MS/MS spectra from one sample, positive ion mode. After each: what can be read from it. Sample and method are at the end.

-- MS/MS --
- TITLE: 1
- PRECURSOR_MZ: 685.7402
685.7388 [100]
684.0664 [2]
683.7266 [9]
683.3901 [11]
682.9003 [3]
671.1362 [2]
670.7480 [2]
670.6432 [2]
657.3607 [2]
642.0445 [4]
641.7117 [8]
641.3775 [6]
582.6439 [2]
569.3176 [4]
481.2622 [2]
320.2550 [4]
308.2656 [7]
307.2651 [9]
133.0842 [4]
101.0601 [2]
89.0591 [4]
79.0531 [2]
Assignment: Low-mass fragments fit 101.0601 C5H9O2+, 89.0591 C4H9O2+. Often a marker: 89.0591 (polyethylene glycol unit); isomers are possible. Retention 381 s.

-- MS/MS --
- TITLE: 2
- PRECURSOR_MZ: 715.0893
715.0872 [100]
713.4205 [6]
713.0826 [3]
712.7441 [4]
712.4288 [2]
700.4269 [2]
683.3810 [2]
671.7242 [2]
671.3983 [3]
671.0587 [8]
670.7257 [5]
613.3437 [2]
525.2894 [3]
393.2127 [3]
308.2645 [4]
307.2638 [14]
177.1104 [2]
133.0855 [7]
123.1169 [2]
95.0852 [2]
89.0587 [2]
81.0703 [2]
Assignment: Low-mass fragments fit 133.0855 C6H13O3+, 123.1169 C9H15+, 95.0852 C7H11+, 81.0703 C6H9+. Often a marker: 133.0855 (polyethylene glycol unit); isomers are possible. Retention 383 s.

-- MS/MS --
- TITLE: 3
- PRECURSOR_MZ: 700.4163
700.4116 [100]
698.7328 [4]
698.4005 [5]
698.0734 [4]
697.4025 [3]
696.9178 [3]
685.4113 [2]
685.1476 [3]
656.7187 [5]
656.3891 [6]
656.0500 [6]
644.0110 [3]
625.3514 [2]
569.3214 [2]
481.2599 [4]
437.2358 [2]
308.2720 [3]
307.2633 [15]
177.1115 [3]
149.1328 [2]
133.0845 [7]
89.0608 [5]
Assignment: Low-mass fragments fit 149.1328 C11H17+. Retention 385 s.

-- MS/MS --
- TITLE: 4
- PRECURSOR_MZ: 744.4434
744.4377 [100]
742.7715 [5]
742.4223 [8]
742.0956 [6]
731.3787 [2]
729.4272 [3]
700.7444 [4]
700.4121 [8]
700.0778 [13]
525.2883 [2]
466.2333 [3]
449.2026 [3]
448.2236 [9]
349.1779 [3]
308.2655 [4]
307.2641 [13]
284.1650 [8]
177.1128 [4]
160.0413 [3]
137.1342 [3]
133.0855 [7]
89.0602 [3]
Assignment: Low-mass fragments fit 133.0855 C6H13O3+, 89.0602 C4H9O2+. Often a marker: 133.0855 (polyethylene glycol unit), 89.0602 (polyethylene glycol unit); isomers are possible. Retention 386 s.

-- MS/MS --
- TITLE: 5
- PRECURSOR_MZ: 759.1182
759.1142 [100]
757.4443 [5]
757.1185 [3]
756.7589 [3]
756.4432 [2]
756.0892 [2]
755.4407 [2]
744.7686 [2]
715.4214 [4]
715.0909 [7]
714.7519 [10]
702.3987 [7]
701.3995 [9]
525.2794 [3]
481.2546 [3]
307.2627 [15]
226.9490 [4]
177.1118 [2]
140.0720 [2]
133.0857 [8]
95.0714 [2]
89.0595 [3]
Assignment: Low-mass fragments fit 133.0857 C6H13O3+, 89.0595 C4H9O2+. Often a marker: 133.0857 (polyethylene glycol unit), 89.0595 (polyethylene glycol unit); isomers are possible. Retention 386 s.

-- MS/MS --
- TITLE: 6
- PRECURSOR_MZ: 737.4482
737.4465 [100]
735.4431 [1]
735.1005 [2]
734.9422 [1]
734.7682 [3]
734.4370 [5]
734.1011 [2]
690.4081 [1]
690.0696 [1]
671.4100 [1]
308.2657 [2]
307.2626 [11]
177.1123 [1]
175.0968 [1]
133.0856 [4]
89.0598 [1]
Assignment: Low-mass fragments fit 133.0856 C6H13O3+, 89.0598 C4H9O2+. Often a marker: 133.0856 (polyethylene glycol unit); isomers are possible. Retention 391 s.

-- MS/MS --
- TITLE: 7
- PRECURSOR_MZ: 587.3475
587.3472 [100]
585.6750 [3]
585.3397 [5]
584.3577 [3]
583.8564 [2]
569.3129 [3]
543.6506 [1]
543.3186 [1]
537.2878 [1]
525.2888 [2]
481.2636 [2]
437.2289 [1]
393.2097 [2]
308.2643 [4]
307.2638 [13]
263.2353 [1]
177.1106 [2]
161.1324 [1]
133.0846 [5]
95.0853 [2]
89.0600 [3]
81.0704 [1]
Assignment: Low-mass fragments fit 161.1324 C12H17+, 95.0853 C7H11+, 89.0600 C4H9O2+. Often a marker: 89.0600 (polyethylene glycol unit); isomers are possible. Retention 392 s.

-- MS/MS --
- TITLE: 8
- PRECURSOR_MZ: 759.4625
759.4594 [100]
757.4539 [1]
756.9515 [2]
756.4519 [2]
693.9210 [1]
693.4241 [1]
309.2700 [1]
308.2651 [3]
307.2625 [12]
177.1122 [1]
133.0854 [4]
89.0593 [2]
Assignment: Low-mass fragments fit 133.0854 C6H13O3+, 89.0593 C4H9O2+. Often a marker: 133.0854 (polyethylene glycol unit), 89.0593 (polyethylene glycol unit); isomers are possible. Retention 392 s.

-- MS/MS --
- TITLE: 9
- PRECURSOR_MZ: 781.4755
781.4727 [100]
779.4670 [1]
778.9688 [2]
778.7928 [1]
778.4620 [2]
778.1263 [1]
715.9318 [1]
715.4352 [2]
308.2659 [3]
307.2624 [11] <C20H35O2+>
177.1111 [1] <C8H17O4+>
133.0852 [4] <C6H13O3+>
109.1019 [1] <C8H13+>
89.0596 [1] <C4H9O2+>
Assignment: Ion formula probably C42H69O13+. A better scan would help confirm this. Confidence 0.67. Retention 392 s.
Possible structures for C42H68O13 [M+H]+ (probability): Saikosaponin A, CC1OC(OC2CCC3(C)C(CCC4(C)C3C=CC35OCC6(CCC(C)(C)CC63)C(O)CC45C)C2(C)CO)C(O)C(OC2OC(CO)C(O)C(O)C2O)C1O: 30%; none of these: 70%

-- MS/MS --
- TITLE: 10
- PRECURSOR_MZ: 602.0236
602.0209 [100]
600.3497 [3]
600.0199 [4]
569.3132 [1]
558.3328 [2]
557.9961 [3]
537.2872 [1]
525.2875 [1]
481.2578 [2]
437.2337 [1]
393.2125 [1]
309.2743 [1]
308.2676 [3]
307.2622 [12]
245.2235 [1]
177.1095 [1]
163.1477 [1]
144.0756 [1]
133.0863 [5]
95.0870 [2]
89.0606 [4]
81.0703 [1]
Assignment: Low-mass fragments fit 163.1477 C12H19+, 133.0863 C6H13O3+, 81.0703 C6H9+. Often a marker: 133.0863 (polyethylene glycol unit); isomers are possible. Retention 393 s.

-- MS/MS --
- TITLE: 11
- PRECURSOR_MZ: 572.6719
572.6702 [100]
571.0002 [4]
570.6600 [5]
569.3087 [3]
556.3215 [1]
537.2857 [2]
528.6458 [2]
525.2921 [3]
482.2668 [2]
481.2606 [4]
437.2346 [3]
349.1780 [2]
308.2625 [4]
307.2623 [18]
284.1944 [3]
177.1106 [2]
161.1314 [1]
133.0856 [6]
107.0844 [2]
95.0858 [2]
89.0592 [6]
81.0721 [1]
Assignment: Low-mass fragments fit 133.0856 C6H13O3+, 95.0858 C7H11+, 89.0592 C4H9O2+. Often a marker: 133.0856 (polyethylene glycol unit), 89.0592 (polyethylene glycol unit); isomers are possible. Retention 393 s.

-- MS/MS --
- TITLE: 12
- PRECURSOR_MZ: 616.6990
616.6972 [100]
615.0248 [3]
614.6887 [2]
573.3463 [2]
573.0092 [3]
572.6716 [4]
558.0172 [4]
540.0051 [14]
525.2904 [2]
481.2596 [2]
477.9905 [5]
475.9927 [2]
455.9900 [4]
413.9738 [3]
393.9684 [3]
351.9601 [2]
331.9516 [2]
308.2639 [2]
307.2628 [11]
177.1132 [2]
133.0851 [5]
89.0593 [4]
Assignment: Low-mass fragments fit 89.0593 C4H9O2+. Often a marker: 89.0593 (polyethylene glycol unit); isomers are possible. Retention 394 s.

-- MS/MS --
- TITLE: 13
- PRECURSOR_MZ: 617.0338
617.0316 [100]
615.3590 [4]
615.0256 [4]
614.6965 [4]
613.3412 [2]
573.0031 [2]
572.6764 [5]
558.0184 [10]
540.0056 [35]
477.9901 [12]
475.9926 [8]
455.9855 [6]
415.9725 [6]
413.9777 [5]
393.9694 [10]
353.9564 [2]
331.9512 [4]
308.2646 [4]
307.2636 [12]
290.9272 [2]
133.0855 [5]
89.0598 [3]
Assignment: Low-mass fragments fit 133.0855 C6H13O3+, 89.0598 C4H9O2+. Often a marker: 133.0855 (polyethylene glycol unit); isomers are possible. Retention 395 s.

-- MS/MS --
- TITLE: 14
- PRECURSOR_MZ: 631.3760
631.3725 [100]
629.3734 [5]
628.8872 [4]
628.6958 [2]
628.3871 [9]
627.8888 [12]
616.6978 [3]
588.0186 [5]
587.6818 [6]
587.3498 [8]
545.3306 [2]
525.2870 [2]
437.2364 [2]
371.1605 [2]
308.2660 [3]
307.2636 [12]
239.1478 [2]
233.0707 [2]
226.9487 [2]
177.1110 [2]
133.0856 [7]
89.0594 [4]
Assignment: Low-mass fragments fit 133.0856 C6H13O3+, 89.0594 C4H9O2+. Often a marker: 133.0856 (polyethylene glycol unit), 89.0594 (polyethylene glycol unit); isomers are possible. Retention 396 s.

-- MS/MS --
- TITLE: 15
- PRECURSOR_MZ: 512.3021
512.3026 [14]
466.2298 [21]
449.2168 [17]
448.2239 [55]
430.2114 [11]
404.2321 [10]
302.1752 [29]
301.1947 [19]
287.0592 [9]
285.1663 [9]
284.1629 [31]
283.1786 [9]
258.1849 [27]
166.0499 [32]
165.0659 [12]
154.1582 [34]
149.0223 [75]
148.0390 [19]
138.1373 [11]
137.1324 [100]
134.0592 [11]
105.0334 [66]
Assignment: Low-mass fragments fit 154.1582 C10H20N+, 137.1324 C10H17+. Retention 399 s.

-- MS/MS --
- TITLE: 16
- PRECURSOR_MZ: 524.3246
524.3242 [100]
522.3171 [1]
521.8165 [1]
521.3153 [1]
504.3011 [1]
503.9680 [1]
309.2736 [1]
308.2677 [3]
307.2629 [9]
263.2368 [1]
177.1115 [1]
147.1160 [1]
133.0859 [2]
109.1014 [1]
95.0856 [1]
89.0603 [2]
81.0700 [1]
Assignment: Low-mass fragments fit 133.0859 C6H13O3+, 109.1014 C8H13+, 95.0856 C7H11+, 81.0700 C6H9+. Often a marker: 133.0859 (polyethylene glycol unit); isomers are possible. Retention 405 s.

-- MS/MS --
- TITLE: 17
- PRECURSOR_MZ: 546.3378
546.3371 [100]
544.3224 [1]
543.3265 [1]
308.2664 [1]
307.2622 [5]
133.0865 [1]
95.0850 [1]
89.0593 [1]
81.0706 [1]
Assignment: Low-mass fragments fit 95.0850 C7H11+, 89.0593 C4H9O2+. Often a marker: 89.0593 (polyethylene glycol unit); isomers are possible. Retention 406 s.

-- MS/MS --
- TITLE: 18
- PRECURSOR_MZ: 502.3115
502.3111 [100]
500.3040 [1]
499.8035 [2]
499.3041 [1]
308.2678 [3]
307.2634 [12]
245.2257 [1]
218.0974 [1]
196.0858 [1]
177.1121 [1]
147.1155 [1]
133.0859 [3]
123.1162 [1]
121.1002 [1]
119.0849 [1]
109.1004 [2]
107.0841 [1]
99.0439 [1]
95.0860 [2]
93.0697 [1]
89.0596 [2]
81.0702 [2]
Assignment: Low-mass fragments fit 133.0859 C6H13O3+, 123.1162 C9H15+, 119.0849 C9H11+, 99.0439 C5H7O2+, 95.0860 C7H11+, 93.0697 C7H9+, 89.0596 C4H9O2+, 81.0702 C6H9+. Often a marker: 133.0859 (polyethylene glycol unit), 89.0596 (polyethylene glycol unit); isomers are possible. Retention 406 s.

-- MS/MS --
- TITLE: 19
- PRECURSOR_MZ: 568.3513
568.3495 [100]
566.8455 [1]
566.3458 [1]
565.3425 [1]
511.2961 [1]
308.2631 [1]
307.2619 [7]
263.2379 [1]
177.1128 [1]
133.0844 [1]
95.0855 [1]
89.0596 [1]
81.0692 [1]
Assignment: Low-mass fragments fit 95.0855 C7H11+, 89.0596 C4H9O2+, 81.0692 C6H9+. Often a marker: 89.0596 (polyethylene glycol unit); isomers are possible. Retention 406 s.

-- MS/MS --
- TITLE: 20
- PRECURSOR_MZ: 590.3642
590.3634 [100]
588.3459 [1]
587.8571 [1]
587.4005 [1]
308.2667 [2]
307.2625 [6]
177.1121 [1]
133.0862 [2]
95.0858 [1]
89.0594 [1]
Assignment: Low-mass fragments fit 133.0862 C6H13O3+, 95.0858 C7H11+, 89.0594 C4H9O2+. Often a marker: 133.0862 (polyethylene glycol unit), 89.0594 (polyethylene glycol unit); isomers are possible. Retention 406 s.

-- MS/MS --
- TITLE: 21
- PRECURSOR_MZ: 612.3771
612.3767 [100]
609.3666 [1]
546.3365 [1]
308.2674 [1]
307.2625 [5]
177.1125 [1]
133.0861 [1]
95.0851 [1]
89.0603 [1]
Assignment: Low-mass fragments fit 133.0861 C6H13O3+, 95.0851 C7H11+. Often a marker: 133.0861 (polyethylene glycol unit); isomers are possible. Retention 407 s.

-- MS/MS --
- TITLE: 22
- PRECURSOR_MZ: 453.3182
453.3195 [100] <C24H46NaO6+ (precursor)>
395.1862 [1]
387.2493 [2]
339.2081 [1]
307.2609 [1] <C18H36NaO2+>
173.0754 [1]
163.1488 [1] <C12H19+>
89.0593 [1]
Assignment: Ion C24H46NaO6+, likely [M+Na]+ of C24H46O6; structure open. Confidence 0.74. Retention 409 s.
Possible structures for C24H46O6 [M+Na]+ (probability): Sorbitan stearate, CCCCCCCCCCCCCCCCCC(=O)OCC(O)C1OCC(O)C1O: 37%; bis(7-hydroxyheptyl) decanedioate, O=C(CCCCCCCCC(=O)OCCCCCCCO)OCCCCCCCO: 3%; none of these: 60%

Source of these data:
Source given for the study: Marine Sediment
Acquired on: impact
Sample metadata: method: C18 RP-UHPLC, positive mode, Bruker maXis Impact; extract: 50% methanol; material: marine reef sediment
Data set: SEED Sediment Samples Dec 2018
